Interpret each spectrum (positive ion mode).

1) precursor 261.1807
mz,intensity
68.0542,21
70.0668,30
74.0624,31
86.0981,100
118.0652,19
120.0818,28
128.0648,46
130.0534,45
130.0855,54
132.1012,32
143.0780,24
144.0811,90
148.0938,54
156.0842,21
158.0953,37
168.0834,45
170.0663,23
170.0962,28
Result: Tentative composition C12H25N2O4+. A better scan would help confirm this. Some main peaks are unassigned, so the spectrum may be mixed. It comes off at 6.3 min.

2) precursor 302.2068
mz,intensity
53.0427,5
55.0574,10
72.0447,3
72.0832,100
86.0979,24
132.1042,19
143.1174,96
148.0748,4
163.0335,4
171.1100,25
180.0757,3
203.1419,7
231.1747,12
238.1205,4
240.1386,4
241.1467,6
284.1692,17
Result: Tentative composition C14H28N3O4+. This spectrum alone may not be enough to confirm it. It comes off at 6.3 min.

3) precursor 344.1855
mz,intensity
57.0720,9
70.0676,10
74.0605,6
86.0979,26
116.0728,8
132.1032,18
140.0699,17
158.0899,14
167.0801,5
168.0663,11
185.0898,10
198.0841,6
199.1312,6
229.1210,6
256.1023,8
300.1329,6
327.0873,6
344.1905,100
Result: Fragments with one fitting formula: 132.1032 C6H14NO2+, 74.0605 C3H8NO+. It comes off at 6.3 min.

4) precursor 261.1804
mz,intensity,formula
56.0518,12,
74.0614,33,
86.0975,59,C5H12N+
128.0608,20,
130.0870,39,C6H12NO2+
143.0739,23,C10H9N+•
144.0804,100,C10H10N+
148.0975,62,C6H14NO3+
154.0624,18,
155.0697,13,
156.0828,16,
158.0829,22,
168.0798,16,
170.0959,39,
188.0680,16,
188.1022,12,
215.1202,15,
243.1163,17,
Result: Likely formula C12H24N2O4 ([M+H]+, ion C12H25N2O4+). Likely class: Carboxylic acids and derivatives. A better scan would help confirm this. It comes off at 6.2 min.

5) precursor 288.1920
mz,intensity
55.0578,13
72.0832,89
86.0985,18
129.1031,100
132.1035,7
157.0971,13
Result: Composition C13H26N3O4+; not identified further. A better scan would help confirm this. Some main peaks are unassigned, so the spectrum may be mixed. It comes off at 6.3 min.

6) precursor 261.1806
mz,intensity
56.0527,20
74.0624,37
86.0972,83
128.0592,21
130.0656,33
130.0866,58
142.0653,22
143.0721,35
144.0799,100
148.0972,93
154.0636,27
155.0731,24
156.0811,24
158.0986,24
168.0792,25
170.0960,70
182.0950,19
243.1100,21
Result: Likely formula C12H24N2O4 ([M+H]+, ion C12H25N2O4+). It comes off at 6.2 min.

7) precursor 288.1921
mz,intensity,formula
55.0573,12,
72.0830,87,
86.0979,15,
129.1024,100,C6H13N2O+
132.1019,10,C6H14NO2+
157.0969,13,C7H13N2O2+
Result: Likely formula C13H25N3O4 ([M+H]+, ion C13H26N3O4+). A better scan would help confirm this. It comes off at 6.3 min.
Chance of each structure for C13H25N3O4 [M+H]+: Val-Gly-Ile, CCC(C)C(NC(=O)CNC(=O)C(N)C(C)C)C(=O)O: 0.11 | Val-Gly-Leu, CC(C)CC(NC(=O)CNC(=O)C(N)C(C)C)C(=O)O: 0.09 | Gly-Val-Leu, CC(C)CC(NC(=O)C(NC(=O)CN)C(C)C)C(=O)O: 0.03 | other: 0.77

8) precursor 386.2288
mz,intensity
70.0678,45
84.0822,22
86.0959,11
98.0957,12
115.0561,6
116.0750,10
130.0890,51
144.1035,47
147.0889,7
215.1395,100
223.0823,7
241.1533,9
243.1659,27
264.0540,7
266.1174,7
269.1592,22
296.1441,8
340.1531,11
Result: Tentative composition C18H32N3O6+. It comes off at 6.3 min.

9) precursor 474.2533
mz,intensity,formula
84.0830,5,
86.0957,41,C5H12N+
98.0241,5,C4H4NO2+
130.0826,4,
130.0899,6,
134.0446,8,C4H8NO4+
141.1039,14,
155.1155,35,
177.0456,19,
183.1068,25,
200.1382,100,
228.1236,47,
228.1368,59,
229.1155,5,C5H17N4O6+
247.1243,59,C17H15N2+
341.1987,26,
341.2160,13,
456.1867,4,
Result: Likely formula C20H35N5O8 ([M+H]+, ion C20H36N5O8+). It comes off at 6.2 min.

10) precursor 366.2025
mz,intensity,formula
86.0974,68,C5H12N+
91.0572,18,
103.0538,3,
119.0476,17,C6H5N3+•
120.0849,5,
136.0777,34,
147.0419,6,
157.1313,100,
165.0562,28,C9H9O3+
182.0784,31,C4H12N3O5+
183.0775,8,C8H11N2O3+
185.1290,34,C9H17N2O2+
204.0837,4,
235.0874,7,C15H11N2O+
348.0974,9,
348.2067,26,
366.2068,6,precursor
Result: Composition C18H28N3O5+; not identified further. Likely class: Polypeptides. It comes off at 6.2 min.

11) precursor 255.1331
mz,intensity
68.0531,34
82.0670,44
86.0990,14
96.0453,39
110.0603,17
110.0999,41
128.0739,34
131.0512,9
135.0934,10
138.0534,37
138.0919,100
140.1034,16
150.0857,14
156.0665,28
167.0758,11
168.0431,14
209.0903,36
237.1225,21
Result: Likely formula C12H18N2O4 ([M+H]+, ion C12H19N2O4+). It comes off at 6.2 min.

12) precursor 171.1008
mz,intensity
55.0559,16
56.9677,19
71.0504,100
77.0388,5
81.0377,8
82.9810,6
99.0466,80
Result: No annotation. It comes off at 6.2 min.

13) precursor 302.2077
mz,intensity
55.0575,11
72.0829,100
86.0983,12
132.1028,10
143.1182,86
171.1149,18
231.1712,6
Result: Tentative composition C14H28N3O4+. This spectrum alone may not be enough to confirm it. Some main peaks are unassigned, so the spectrum may be mixed. It comes off at 6.3 min.

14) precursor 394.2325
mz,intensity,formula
69.0723,7,
72.0820,25,C4H10N+
80.0575,5,
86.0986,62,
136.0771,12,C8H10NO+
156.0798,4,
165.0587,5,
182.0782,11,C4H12N3O5+
185.1647,100,C10H21N2O+
213.1613,16,C11H21N2O2+
266.0933,6,
276.1266,6,
277.2064,6,
295.1678,9,
302.1180,6,
350.1541,5,
358.1646,8,
376.1402,10,
Result: Likely formula C20H31N3O5 ([M+H]+, ion C20H32N3O5+). Likely class: Polypeptides. It comes off at 6.3 min.
Chance of each structure for C20H31N3O5 [M+H]+: Val-Ile-Tyr, CCC(C)C(NC(=O)C(N)C(C)C)C(=O)NC(Cc1ccc(O)cc1)C(=O)O: 0.24 | Val-Leu-Tyr, CC(C)CC(NC(=O)C(N)C(C)C)C(=O)NC(Cc1ccc(O)cc1)C(=O)O: 0.04 | other: 0.72

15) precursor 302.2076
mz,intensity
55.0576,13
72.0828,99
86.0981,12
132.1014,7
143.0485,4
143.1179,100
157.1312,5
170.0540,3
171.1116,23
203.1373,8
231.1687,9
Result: Composition C14H28N3O4+; not identified further. Another ion of the same compound would help confirm this. Some main peaks are unassigned, so the spectrum may be mixed. It comes off at 6.3 min.

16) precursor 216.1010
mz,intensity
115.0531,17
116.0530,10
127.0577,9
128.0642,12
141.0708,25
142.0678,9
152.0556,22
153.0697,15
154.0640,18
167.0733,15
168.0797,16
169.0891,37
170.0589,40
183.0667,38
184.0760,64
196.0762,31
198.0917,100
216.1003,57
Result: Mass differences fit H2O to 198.0917, CH4O to 184.0760, C2H6O to 170.0589, C2H5NO2 to 141.0708. Fragments with one fitting formula: 141.0708 C11H9+. It comes off at 6.2 min.

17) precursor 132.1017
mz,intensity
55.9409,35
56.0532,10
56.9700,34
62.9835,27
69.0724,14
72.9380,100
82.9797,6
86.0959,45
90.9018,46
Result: Composition C6H14NO2+; not identified further. Some main peaks are unassigned, so the spectrum may be mixed. It comes off at 6.3 min.

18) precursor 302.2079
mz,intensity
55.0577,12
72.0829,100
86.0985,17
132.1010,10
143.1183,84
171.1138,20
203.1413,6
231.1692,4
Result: Tentative composition C14H28N3O4+. Another ion of the same compound would help confirm this. Some main peaks are unassigned, so the spectrum may be mixed. It comes off at 6.3 min.

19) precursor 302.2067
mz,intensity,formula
55.0584,10,
72.0832,100,
86.0977,15,C5H12N+
132.1005,16,
143.1171,96,C7H15N2O+
157.1319,3,
171.1128,22,C8H15N2O2+
203.1356,6,
231.1728,13,C14H21N3+•
Result: Composition C14H28N3O4+; not identified further. Another ion of the same compound would help confirm this. It comes off at 6.3 min.

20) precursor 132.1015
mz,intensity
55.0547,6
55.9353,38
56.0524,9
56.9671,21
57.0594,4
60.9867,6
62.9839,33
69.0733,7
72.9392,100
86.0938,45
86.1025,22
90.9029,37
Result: Composition C6H14NO2+; not identified further. Some main peaks are unassigned, so the spectrum may be mixed. It comes off at 6.2 min.

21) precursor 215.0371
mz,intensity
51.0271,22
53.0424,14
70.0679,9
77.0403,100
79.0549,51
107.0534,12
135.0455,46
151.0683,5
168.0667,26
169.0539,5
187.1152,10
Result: Fragments with one fitting formula: 168.0667 C8H10NO3+, 79.0549 C6H7+. It comes off at 6.3 min.

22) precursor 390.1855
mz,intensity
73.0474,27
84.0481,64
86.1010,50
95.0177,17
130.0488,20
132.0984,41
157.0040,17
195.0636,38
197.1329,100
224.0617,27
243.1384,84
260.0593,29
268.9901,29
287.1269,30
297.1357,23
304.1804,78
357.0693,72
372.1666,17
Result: Likely formula C16H27N3O8 ([M+H]+, ion C16H28N3O8+). It comes off at 6.2 min.

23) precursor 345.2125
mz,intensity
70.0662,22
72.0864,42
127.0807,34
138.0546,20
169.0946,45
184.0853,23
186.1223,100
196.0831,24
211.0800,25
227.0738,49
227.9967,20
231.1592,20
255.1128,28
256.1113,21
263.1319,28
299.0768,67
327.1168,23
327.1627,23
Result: Composition C15H29N4O5+; not identified further. A better scan would help confirm this. It comes off at 6.2 min.

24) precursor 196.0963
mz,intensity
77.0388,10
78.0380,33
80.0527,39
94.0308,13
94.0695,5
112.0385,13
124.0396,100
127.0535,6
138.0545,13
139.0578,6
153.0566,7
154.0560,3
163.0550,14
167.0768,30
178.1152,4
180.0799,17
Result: Tentative composition C10H14NO3+. Another ion of the same compound would help confirm this. It comes off at 6.3 min.

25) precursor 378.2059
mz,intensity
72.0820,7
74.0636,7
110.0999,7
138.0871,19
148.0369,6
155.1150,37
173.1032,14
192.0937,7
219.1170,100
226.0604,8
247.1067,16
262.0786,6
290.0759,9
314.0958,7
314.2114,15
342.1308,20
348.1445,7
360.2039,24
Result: Tentative composition C16H32N3O5S+. A better scan would help confirm this. It comes off at 6.3 min.

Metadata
Source given for the study: vinegar
Acquired on: Agilent 5977B,  TripleTOF5600
Material: commercial vinegar
Data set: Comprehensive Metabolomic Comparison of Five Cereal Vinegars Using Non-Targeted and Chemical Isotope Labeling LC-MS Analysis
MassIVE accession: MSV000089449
